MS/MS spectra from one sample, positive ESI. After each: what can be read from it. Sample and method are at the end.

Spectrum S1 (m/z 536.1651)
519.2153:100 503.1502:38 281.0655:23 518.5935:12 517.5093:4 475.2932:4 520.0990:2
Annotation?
Likely siloxane background ion. A better scan would help confirm this. (p = 0.93). RT 1293 s.

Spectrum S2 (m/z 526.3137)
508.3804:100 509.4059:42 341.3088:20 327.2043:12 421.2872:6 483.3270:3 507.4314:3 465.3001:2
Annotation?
Best ion formula, uncertain: C24H49NO9P+. Some main peaks are unassigned, so the spectrum may be mixed. RT 1295 s.

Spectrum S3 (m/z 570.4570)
133.0856:100[C6H13O3+] 483.2445:59 465.2344:38 177.1118:26[C8H17O4+] 117.0909:8[C6H13O2+] 271.2628:5[C17H35O2+] 371.2262:4[C16H35O9+] 97.1011:4[C7H13+] 221.1382:4 131.0699:3 111.1166:3 227.2362:3 227.2004:3 146.9814:2
Best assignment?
Likely formula C29H60O9 ([M+NH4]+, ion C29H64NO9+). (p = 0.84). RT 1296 s.
Candidates for C29H60O9 [M+NH4]+, with the chance of each: CCCCCCCCCCCCCOCCOCCOCCOCCOCCOCCOCCOCCO, p=0.43; CCCCCCCCCCCC(C)OCCOCCOCCOCCOCCOCCOCCOCCO, p=0.15; CC(C)CCCCCCCCCCOCCOCCOCCOCCOCCOCCOCCOCCO, p=0.05; something else, p=0.37

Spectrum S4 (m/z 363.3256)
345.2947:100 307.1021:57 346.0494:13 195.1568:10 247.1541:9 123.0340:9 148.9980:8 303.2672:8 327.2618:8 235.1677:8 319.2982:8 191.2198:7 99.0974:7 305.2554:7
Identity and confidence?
Best ion formula, uncertain: C24H43O2+. A better scan would help confirm this. Some main peaks are unassigned, so the spectrum may be mixed. RT 1299 s.

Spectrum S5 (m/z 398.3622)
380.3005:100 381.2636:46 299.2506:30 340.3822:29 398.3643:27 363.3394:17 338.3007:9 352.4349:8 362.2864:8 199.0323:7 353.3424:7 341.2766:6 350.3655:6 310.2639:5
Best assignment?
The ion is C24H48NO3+. A better scan would help confirm this. Some main peaks are unassigned, so the spectrum may be mixed. RT 1301 s.

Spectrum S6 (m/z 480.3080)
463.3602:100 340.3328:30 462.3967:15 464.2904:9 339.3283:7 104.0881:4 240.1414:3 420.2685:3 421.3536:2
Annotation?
The ion is C23H47NO7P+. A better scan would help confirm this. Some main peaks are unassigned, so the spectrum may be mixed. RT 1305 s.

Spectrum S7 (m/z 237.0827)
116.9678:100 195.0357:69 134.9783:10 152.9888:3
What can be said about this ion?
Reads as calcium adduct ion (CaC8H21O3S+). (p = 0.93). RT 1306 s.

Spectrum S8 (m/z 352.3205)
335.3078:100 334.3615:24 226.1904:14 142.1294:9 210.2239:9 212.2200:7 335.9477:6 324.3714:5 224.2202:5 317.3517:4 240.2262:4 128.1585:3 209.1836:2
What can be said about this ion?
The ion is C22H42NO2+. A better scan would help confirm this. Some main peaks are unassigned, so the spectrum may be mixed. RT 1308 s.

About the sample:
Organism or sample type: Homo sapiens
MS platform: LTQ Orbitrap Velos
Preparation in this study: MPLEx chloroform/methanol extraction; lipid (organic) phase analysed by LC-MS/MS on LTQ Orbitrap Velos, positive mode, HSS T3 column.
Time: 0 h
Extract: MPLEx chloroform/methanol, organic phase
Material: primary human airway epithelial cells
Treatment: icMERS-CoV infection
Method: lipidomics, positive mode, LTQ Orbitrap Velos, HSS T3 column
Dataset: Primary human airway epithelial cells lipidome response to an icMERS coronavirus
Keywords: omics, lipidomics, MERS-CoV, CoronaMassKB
